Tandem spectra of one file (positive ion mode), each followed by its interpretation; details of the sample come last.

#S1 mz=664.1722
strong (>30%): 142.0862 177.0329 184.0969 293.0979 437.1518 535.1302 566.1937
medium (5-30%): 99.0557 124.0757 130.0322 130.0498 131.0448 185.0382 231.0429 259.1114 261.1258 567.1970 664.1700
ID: Precursor loses C5H7NO3 to 535.1302. By mass alone: 130.0498 C5H8NO3+, 99.0557 C4H7N2O+. Eluted at 1.9 min.

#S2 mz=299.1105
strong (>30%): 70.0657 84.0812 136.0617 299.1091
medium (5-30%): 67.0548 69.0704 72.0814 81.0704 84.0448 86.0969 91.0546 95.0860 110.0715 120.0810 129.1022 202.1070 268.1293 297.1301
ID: By mass alone: 120.0810 C8H10N+, 110.0715 C5H8N3+, 95.0860 C7H11+, 91.0546 C7H7+, 86.0969 C5H12N+, 84.0812 C5H10N+, 84.0448 C4H6NO+, 81.0704 C6H9+, 72.0814 C4H10N+, 70.0657 C4H8N+, 69.0704 C5H9+, 67.0548 C5H7+. Eluted at 2.0 min.

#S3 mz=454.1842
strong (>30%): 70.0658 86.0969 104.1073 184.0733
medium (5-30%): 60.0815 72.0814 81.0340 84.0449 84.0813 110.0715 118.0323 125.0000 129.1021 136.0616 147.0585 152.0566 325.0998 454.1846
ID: By mass alone: 110.0715 C5H8N3+, 104.1073 C5H14NO+, 86.0969 C5H12N+, 84.0813 C5H10N+, 84.0449 C4H6NO+, 81.0340 C5H5O+, 72.0814 C4H10N+, 70.0658 C4H8N+, 60.0815 C3H10N+. Eluted at 2.0 min.

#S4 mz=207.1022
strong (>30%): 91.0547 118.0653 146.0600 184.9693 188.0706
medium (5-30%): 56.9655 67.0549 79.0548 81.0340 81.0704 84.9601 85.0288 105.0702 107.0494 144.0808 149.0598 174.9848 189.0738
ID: Tentative composition C12H15O3+. This spectrum alone may not be enough to confirm it. Some main peaks are unassigned, so the spectrum may be mixed. Eluted at 2.0 min.

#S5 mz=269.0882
strong (>30%): 137.0458 [C5H5N4O+]
medium (5-30%): 69.0704 [C5H9+] 70.0657 [C4H8N+] 81.0703 [C6H9+] 86.0969 95.0859 [C7H11+] 136.0618 [C4H10NO4+] 153.0406 [C5H5N4O2+] 267.0834 267.1182
weak (<5%): 55.0550 57.0706 67.0549 [C5H7+] 72.0815 79.0549 84.0812 [C5H10N+] 85.0287 138.0504
ID: [M+H]+ of C10H12N4O5; best candidate, uncertain: Inosine, O=c1nc[nH]c2c1ncn2C1OC(CO)C(O)C1O. Class: Purine nucleosides. Eluted at 1.9 min.
Candidates for C10H12N4O5 [M+H]+, with the chance of each: Inosine, O=c1nc[nH]c2c1ncn2C1OC(CO)C(O)C1O 0.65; other 0.35

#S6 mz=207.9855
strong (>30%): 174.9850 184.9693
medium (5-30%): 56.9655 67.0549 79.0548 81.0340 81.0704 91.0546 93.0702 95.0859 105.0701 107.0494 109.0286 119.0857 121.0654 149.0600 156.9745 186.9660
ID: Not annotated. Eluted at 1.9 min.

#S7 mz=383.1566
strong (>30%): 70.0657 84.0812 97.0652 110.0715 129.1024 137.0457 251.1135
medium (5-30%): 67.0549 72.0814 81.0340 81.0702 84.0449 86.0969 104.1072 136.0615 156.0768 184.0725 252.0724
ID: By mass alone: 156.0768 C6H10N3O2+, 110.0715 C5H8N3+, 104.1072 C5H14NO+, 97.0652 C6H9O+, 86.0969 C5H12N+, 84.0812 C5H10N+, 84.0449 C4H6NO+, 81.0702 C6H9+, 81.0340 C5H5O+, 72.0814 C4H10N+, 70.0657 C4H8N+, 67.0549 C5H7+. Eluted at 2.0 min.

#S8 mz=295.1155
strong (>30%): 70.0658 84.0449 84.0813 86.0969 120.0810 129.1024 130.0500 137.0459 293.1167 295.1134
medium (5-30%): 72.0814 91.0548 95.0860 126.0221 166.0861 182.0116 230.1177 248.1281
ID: By mass alone: 130.0500 C5H8NO3+, 120.0810 C8H10N+, 95.0860 C7H11+, 91.0548 C7H7+, 86.0969 C5H12N+, 84.0813 C5H10N+, 84.0449 C4H6NO+, 72.0814 C4H10N+, 70.0658 C4H8N+. Eluted at 2.0 min.

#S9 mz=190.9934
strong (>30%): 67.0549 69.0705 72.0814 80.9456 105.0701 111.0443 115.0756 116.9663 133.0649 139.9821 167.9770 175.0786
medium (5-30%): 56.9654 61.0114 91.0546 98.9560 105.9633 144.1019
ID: Reads as inorganic or metal-containing ion. A better scan would help confirm this. Eluted at 2.0 min.

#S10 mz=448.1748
strong (>30%): 70.0657 [C4H8N+] 76.0221 [C2H6NS+] 81.0341 [C5H5O+] 84.0449 [C4H6NO+] 84.0813 [C5H10N+] 111.0442 [C6H7O2+] 112.0509 [C4H6N3O+] 123.0806 [C8H11O+] 136.0617 [C4H10NO4+] 152.0567 [C4H10NO5+] 162.0220 [C5H8NO3S+] 173.0630 [C8H13O2S+] 179.0483 301.1212 [C13H21N2O4S+] 373.1429 [C16H25N2O6S+ (C2H5NO2 lost)]
medium (5-30%): 95.0860 [C7H11+] 141.0912 [C8H13O2+] 145.0605 [C5H9N2O3+]
ID: Tentative composition C18H30N3O8S+. Eluted at 1.9 min.

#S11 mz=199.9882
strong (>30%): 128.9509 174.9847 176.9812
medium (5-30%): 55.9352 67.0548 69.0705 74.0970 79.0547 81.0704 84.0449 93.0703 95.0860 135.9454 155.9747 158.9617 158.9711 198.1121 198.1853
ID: Reads as inorganic or metal-containing ion. A better scan would help confirm this. Eluted at 2.0 min.

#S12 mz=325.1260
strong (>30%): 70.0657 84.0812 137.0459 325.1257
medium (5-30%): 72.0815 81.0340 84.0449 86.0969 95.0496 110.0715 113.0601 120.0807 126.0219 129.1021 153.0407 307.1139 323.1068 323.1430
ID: Candidate ion formulas, none certain: C12H17N6O5+ (86% of fragment height). By mass alone: 120.0807 C8H10N+, 113.0601 C6H9O2+, 110.0715 C5H8N3+, 95.0496 C6H7O+, 86.0969 C5H12N+, 84.0812 C5H10N+, 84.0449 C4H6NO+, 81.0340 C5H5O+, 72.0815 C4H10N+, 70.0657 C4H8N+. Eluted at 1.9 min.

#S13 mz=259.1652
strong (>30%): 70.0657 [C4H8N+] 84.0448 [C4H6NO+] 84.0812 [C5H10N+] 86.0970 [C5H12N+] 104.1072 [C5H14NO+] 130.0498 [C5H8NO3+] 168.1381 [C10H18NO+ (C2H5NO3 lost)] 196.1330 [C11H18NO2+ (CH5NO2 lost)] 234.9514 242.1378
medium (5-30%): 56.0502 [C3H6N+] 56.9655 72.0814 [C4H10N+] 85.0288 [C4H5O2+] 98.9845 129.1022 [C6H13N2O+] 214.1436 [C11H20NO3+ (CH3NO lost)] 259.1690 [C12H23N2O4+ (precursor)]
ID: Tentative composition C12H23N2O4+. Class: Carboxylic acids and derivatives. Eluted at 1.9 min.

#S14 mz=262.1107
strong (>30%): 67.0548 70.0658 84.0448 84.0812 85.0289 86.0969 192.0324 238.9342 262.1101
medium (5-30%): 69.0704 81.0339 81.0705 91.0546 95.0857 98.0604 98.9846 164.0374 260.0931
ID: Candidate ion formulas, none certain: C11H20NO4S+ (82% of fragment height). If right, neutral C11H19NO4S, [M+H]+. If C11H20NO4S+: assigned ions: 192.0324 C6H10NO4S+, 164.0374 C5H10NO3S+, 98.0604 C5H8NO+, 95.0857 C7H11+, 91.0546 C7H7+, 86.0969 C5H12N+, 85.0289 C4H5O2+, 84.0812 C5H10N+, 84.0448 C4H6NO+, 81.0705 C6H9+, 81.0339 C5H5O+, 70.0658 C4H8N+, 69.0704 C5H9+, 67.0548 C5H7+. Eluted at 1.9 min.

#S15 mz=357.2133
strong (>30%): 70.0657 [C4H8N+]
medium (5-30%): 72.0814 [C4H10N+] 84.0449 [C4H6NO+] 84.0813 [C5H10N+] 86.0968 [C5H12N+] 127.0866 [C6H11N2O+] 129.1022 [C6H13N2O+] 132.1023 [C6H14NO2+] 136.0616 [C4H10NO4+] 155.0815 [C7H11N2O2+] 226.1183 [C10H16N3O3+] 357.2122 [C16H29N4O5+ (precursor)]
weak (<5%): 71.0691 81.0339 [C5H5O+] 101.0712 104.1072 110.0713 130.0498 [C5H8NO3+]
ID: Tentative composition C16H29N4O5+. Eluted at 1.9 min.
Candidates for C16H28N4O5 [M+H]+, with the chance of each: CCC(C)C(NC(=O)C(C)NC(=O)CNC(=O)C1CCCN1)C(=O)O (in silico) 0.11; other 0.89

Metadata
Source: Mus musculus
Acquired on: Q Exactive
Study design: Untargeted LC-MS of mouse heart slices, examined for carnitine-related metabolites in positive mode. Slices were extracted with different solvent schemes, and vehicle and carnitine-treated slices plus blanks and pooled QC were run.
Extract: methanol-water (1:1)
Latitude and longitude as deposited: 35.19 N, 97.44 W
Method: C8 column, positive mode, Q Exactive
Material: heart slices
Project: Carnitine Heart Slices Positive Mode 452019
